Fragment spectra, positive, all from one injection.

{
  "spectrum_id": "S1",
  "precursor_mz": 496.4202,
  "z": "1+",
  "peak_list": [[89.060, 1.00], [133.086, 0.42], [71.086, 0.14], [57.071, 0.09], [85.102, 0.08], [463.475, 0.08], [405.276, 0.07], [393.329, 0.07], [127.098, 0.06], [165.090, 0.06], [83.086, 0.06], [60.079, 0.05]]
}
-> [M+NH4]+ of C26H54O7; a weak lead is 3,6,9,12,15,18-Hexaoxadotriacontan-1-ol, CCCCCCCCCCCCCCOCCOCCOCCOCCOCCOCCO or something close to it. Likely class: Organooxygen compounds. Confidence 0.56. Elutes at 11.1 min.
Ranked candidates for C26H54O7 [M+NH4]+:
  3,6,9,12,15,18-Hexaoxadotriacontan-1-ol, CCCCCCCCCCCCCCOCCOCCOCCOCCOCCOCCO (0.56)
  none of these (0.44)
Peak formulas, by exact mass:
  57.071 C4H9+
  71.086 C5H11+
  83.086 C6H11+
  85.102 C6H13+
  165.090 C10H13O2+

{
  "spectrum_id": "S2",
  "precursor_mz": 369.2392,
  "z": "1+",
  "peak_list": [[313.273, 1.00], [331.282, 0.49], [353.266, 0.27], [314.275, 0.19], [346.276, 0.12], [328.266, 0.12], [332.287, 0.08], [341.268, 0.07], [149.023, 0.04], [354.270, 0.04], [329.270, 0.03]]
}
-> A weak lead: MG 16:0, C19H38O4, [M+K]+. Some main peaks are unassigned, so the spectrum may be mixed. Elutes at 11.4 min.

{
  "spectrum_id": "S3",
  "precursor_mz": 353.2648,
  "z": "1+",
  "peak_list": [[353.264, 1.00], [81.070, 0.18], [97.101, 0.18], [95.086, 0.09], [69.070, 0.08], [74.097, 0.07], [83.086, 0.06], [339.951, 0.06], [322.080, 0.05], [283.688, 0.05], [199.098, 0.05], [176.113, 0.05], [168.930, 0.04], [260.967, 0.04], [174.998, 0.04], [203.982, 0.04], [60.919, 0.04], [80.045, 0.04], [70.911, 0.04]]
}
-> The ion is C19H38NaO4+. This ion alone may not settle the call. Elutes at 11.6 min.

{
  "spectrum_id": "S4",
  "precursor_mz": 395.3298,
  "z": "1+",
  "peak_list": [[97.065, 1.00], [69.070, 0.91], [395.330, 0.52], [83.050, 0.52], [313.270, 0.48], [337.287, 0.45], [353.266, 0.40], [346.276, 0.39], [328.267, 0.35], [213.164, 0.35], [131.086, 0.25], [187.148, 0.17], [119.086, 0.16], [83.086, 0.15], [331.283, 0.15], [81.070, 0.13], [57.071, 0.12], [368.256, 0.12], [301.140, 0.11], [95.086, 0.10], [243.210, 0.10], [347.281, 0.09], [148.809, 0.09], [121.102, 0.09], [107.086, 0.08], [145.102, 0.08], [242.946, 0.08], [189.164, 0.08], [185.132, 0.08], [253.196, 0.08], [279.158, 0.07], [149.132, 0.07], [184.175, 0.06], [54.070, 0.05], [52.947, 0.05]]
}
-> Best ion formula, uncertain: C28H43O+. Confidence 0.89. Elutes at 11.7 min.
Ranked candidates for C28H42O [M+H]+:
  C=CC(C)CCCC(C)C1CCC2C3=CCC4=CC(=O)CCC4(C)C3CCC21C (0.19)
  CC(C)=CCCC(C)C1CCCC2C3=CCC4=CC(=O)CCC4(C)C3CCC21C (0.11)
  CC(C)=C(C)C=CC(C)C1CCC2C3=CC=C4CCCC(O)C4(C)C3CCC21C (0.06)
  none of these (0.64)
Peak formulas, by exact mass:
  57.071 C4H9+
  69.070 C5H9+
  81.070 C6H9+
  83.050 C5H7O+
  83.086 C6H11+
  95.086 C7H11+
  97.065 C6H9O+
  107.086 C8H11+
  119.086 C9H11+
  121.102 C9H13+
  131.086 C10H11+
  145.102 C11H13+
  149.132 C11H17+
  185.132 C14H17+
  187.148 C14H19+
  189.164 C14H21+
  213.164 C16H21+ loss of C12H22O
  243.210 C18H27+ loss of C10H16O
  337.287 C25H37+ loss of C3H6O
  395.330 precursor

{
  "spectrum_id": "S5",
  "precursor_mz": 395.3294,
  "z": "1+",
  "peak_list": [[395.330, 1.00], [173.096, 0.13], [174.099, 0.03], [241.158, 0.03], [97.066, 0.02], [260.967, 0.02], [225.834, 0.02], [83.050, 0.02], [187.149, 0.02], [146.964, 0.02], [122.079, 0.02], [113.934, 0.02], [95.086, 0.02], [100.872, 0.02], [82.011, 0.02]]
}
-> Best ion formula, uncertain: C28H43O+. Confidence 0.55. Elutes at 12.0 min.
Ranked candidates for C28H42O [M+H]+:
  C=CC(C)CCCC(C)C1CCC2C3=CCC4=CC(=O)CCC4(C)C3CCC21C (0.13)
  Cc1c2c(cc3c1CCC1(C)C3CCC1C(C)CCC(C)C(C)C)CCC(=O)C2 (0.08)
  CC(C)CCCC(C)C1CCC2C3C=CC4=CC(=O)C5CC5C4(C)C3CCC12C (0.07)
  none of these (0.72)
Peak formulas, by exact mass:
  83.050 C5H7O+
  95.086 C7H11+
  97.066 C6H9O+
  173.096 C12H13O+
  241.158 C17H21O+ loss of C11H22
  395.330 precursor

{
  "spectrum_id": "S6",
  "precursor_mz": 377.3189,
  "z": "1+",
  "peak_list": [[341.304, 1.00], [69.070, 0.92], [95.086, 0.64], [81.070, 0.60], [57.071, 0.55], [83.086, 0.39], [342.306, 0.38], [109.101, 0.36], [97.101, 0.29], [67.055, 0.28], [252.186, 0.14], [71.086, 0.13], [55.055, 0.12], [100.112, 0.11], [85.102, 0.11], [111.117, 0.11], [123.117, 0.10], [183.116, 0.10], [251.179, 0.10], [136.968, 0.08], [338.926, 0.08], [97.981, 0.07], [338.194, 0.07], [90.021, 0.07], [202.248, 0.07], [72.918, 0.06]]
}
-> Ion C28H41+, likely [M+H-2H2O]+ of C28H44O2; structure open. This scan alone may not settle the call. Confidence 0.70. Elutes at 12.7 min.
Ranked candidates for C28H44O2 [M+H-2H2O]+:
  5,6-Epoxyergosterol, CC(C)C(C)C=CC(C)C1CCC2C3=CC4OC45CC(O)CCC5(C)C3CCC21C (0.17)
  CC(C)C(C)C=CC(C)C1CCC2C3=CCC4(O)CC(O)CCC4(C)C3=CCC21C (in silico) (0.04)
  CC(C)C(C)C=CC(C)C1CCC2C3=CC(O)C4=CC(O)CCC4(C)C3CCC21C (in silico) (0.03)
  none of these (0.76)
Peak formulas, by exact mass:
  55.055 C4H7+
  57.071 C4H9+
  67.055 C5H7+
  69.070 C5H9+
  71.086 C5H11+
  81.070 C6H9+
  83.086 C6H11+
  85.102 C6H13+
  95.086 C7H11+
  97.101 C7H13+
  109.101 C8H13+
  111.117 C8H15+
  123.117 C9H15+
  183.116 C14H15+ loss of C14H26
  251.179 C19H23+ loss of C9H18

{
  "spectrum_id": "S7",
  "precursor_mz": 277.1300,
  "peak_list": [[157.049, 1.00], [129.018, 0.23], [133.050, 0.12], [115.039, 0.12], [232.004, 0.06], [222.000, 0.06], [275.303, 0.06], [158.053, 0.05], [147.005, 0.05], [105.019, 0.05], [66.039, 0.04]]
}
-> By mass alone: 133.050 C5H9O4+, 115.039 C5H7O3+. Elutes at 13.1 min.

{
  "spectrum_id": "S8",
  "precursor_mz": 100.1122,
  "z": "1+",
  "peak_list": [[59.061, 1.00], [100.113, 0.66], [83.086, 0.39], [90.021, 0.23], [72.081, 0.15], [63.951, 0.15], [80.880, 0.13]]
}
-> Best ion formula, uncertain: C6H14N+. Elutes at 13.6 min.

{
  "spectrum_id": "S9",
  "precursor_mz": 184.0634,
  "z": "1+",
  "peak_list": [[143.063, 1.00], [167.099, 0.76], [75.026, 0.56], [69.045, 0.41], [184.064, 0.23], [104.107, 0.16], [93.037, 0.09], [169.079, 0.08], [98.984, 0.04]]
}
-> Neutral losses: SO3 to 104.107. By mass alone: 104.107 C5H14NO+, 69.045 C3H5N2+. Possible markers: 104.107 (choline). Elutes at 13.6 min.

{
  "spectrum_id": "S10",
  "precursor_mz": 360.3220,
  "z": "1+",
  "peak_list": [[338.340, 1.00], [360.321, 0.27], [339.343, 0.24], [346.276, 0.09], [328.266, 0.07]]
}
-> Best ion formula, uncertain: C22H43NNaO+. This ion alone may not settle the call. Some main peaks are unassigned, so the spectrum may be mixed. Elutes at 13.7 min.

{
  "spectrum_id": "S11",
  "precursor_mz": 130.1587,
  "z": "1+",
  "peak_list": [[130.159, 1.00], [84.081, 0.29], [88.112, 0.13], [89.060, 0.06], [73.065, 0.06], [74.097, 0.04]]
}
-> The ion is C8H20N+. Elutes at 13.7 min.

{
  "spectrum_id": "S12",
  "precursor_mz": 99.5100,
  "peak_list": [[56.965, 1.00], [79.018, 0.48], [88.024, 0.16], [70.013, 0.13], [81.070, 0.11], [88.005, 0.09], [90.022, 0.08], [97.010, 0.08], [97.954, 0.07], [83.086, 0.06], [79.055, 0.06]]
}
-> No confident match or formula. Elutes at 14.4 min.

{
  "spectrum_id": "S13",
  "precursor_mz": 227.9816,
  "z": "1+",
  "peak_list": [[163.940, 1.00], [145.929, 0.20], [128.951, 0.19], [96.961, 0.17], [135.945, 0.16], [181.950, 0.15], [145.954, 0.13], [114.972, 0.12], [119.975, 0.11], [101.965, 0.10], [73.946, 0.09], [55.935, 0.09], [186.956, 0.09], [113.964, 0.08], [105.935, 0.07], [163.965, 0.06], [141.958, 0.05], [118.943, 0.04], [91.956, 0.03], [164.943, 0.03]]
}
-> Likely inorganic or metal-containing ion. Confidence 0.80. Elutes at 14.5 min.

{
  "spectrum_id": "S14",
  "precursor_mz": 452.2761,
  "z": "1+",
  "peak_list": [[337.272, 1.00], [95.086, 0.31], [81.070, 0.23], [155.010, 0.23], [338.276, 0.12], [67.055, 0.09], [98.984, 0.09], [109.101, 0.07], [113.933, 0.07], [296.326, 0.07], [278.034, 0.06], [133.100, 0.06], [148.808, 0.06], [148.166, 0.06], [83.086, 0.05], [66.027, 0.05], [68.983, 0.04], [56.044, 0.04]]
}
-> The ion is C21H43NO7P+. This scan alone may not settle the call. Elutes at 14.6 min.

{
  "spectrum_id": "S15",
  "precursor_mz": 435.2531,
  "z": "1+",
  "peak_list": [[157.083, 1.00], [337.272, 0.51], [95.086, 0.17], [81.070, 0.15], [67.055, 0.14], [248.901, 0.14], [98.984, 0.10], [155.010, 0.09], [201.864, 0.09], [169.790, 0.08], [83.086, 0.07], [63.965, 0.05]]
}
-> By mass alone: 95.086 C7H11+, 83.086 C6H11+, 81.070 C6H9+, 67.055 C5H7+. Elutes at 14.6 min.

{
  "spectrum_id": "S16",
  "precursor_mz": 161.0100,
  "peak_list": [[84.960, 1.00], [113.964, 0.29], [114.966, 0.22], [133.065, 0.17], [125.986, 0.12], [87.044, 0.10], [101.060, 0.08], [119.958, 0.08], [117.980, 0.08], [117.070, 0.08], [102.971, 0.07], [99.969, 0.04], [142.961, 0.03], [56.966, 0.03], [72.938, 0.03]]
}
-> Likely inorganic or metal-containing ion. Confidence 0.80. Elutes at 14.8 min.

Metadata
The study covers: Bacteria, Fungi
Mass spectrometer: Q Exactive Plus
Setting: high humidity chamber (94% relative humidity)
Material: building material coupon swab
Dataset: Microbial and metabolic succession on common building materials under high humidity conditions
